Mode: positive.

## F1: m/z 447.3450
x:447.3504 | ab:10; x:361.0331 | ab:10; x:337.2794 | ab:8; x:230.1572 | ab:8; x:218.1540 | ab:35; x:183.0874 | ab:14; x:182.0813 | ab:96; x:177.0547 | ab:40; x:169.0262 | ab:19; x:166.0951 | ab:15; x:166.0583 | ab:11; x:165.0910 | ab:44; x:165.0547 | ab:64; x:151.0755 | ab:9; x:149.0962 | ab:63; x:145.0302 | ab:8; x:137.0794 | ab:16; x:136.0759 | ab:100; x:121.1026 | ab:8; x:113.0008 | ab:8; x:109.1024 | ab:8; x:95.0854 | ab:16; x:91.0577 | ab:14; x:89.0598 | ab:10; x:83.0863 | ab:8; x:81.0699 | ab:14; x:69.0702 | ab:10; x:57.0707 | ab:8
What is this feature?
Best ion formula, uncertain: C28H47O4+. This scan alone may not settle the call. Much of the strong signal is not assigned to this ion. RT = 5.6 min

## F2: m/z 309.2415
x:278.2196 | ab:25; x:277.2154 | ab:94 | ion:C18H29O2+ (loss of CH4O); x:179.1432 | ab:100 | ion:C12H19O+; x:161.1323 | ab:25 | ion:C12H17+; x:151.1119 | ab:47 | ion:C10H15O+; x:149.1325 | ab:30 | ion:C11H17+; x:147.1169 | ab:24 | ion:C11H15+; x:135.1170 | ab:65 | ion:C10H15+; x:133.1014 | ab:29 | ion:C10H13+; x:121.1012 | ab:60 | ion:C9H13+; x:119.0857 | ab:27 | ion:C9H11+; x:111.0804 | ab:19 | ion:C7H11O+; x:109.1012 | ab:43 | ion:C8H13+; x:107.0855 | ab:59 | ion:C8H11+; x:105.0699 | ab:21 | ion:C8H9+; x:99.0804 | ab:60 | ion:C6H11O+; x:97.1012 | ab:25 | ion:C7H13+; x:95.0855 | ab:74 | ion:C7H11+; x:93.0699 | ab:65 | ion:C7H9+; x:83.0856 | ab:27 | ion:C6H11+; x:81.0700 | ab:76 | ion:C6H9+; x:79.0543 | ab:31 | ion:C6H7+; x:71.0858 | ab:72 | ion:C5H11+; x:69.0701 | ab:32 | ion:C5H9+; x:67.0545 | ab:47 | ion:C5H7+; x:57.0703 | ab:21 | ion:C4H9+; x:57.0339 | ab:21 | ion:C3H5O+; x:55.0547 | ab:20 | ion:C4H7+
Best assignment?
Likely the lipid FA 18:3;O methyl ester (C19H32O3, [M+H]+). RT = 5.6 min

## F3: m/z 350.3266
x:335.2947 | ab:5; x:333.3003 | ab:6 | ion:C19H41O4+ (loss of NH3); x:152.0999 | ab:8; x:151.0966 | ab:100 | ion:C6H15O4+; x:133.0862 | ab:18; x:123.1171 | ab:3; x:109.1014 | ab:6 | ion:C8H13+; x:107.0704 | ab:7 | ion:C4H11O3+; x:95.0855 | ab:8 | ion:C7H11+; x:90.0630 | ab:5; x:89.0598 | ab:91; x:85.1013 | ab:22 | ion:C6H13+; x:83.0857 | ab:3; x:81.0700 | ab:7 | ion:C6H9+; x:71.0858 | ab:33 | ion:C5H11+; x:69.0702 | ab:4 | ion:C5H9+; x:67.0546 | ab:4 | ion:C5H7+; x:57.0704 | ab:33 | ion:C4H9+
Identity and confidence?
Tentatively 2-[2-(2-tridecoxyethoxy)ethoxy]ethanol, CCCCCCCCCCCCCOCCOCCOCCO or a related isomer (C19H40O4, [M+NH4]+). Class: Organooxygen compounds. RT = 5.6 min.
Candidates for C19H40O4 [M+NH4]+, with the chance of each: 2-[2-(2-tridecoxyethoxy)ethoxy]ethanol, CCCCCCCCCCCCCOCCOCCOCCO, p=0.58; 2-[2-[2-(11-methyldodecoxy)ethoxy]ethoxy]ethanol, CC(C)CCCCCCCCCCOCCOCCOCCO, p=0.07; none of these, p=0.35

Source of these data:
Source: Mus musculus
Mass spectrometer: Q-Exactive
Preparation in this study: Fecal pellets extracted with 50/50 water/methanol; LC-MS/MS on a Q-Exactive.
Time: collection 11
Genotype: LDLR knockout
Medium: high-fat diet
Setting: In chamber
Treatment: intermittent hypoxia (IHH)
Dose: 8 weeks
Material: feces
Extract: 50/50 water/methanol
Cage: 1
Latitude and longitude as deposited: 32.84 N, 117.26 W
Dataset: Mouse Fecal Metabolites
MassIVE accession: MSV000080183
